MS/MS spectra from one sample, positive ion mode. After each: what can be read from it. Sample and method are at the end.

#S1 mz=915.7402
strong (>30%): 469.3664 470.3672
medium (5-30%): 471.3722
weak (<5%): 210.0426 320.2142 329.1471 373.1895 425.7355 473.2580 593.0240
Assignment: Best ion formula, uncertain: C58H100NaO6+. RT = 594 s

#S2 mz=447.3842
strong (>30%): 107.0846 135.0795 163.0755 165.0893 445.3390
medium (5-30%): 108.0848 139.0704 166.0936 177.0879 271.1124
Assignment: No annotation. RT = 619 s

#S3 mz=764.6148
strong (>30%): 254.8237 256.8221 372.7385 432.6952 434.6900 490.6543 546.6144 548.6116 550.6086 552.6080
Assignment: Best ion formula, uncertain: C42H87NO8P+. Much of the strong signal is not assigned to this ion. RT = 725 s

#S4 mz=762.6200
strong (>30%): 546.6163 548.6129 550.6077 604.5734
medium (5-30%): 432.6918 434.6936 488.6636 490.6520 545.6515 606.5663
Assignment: Not annotated. RT = 728 s

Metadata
Organism listed for the study: Porites
Mass spectrometer: maXis
Method: maXis QTOF
Study: Coral Interface Metabolomics
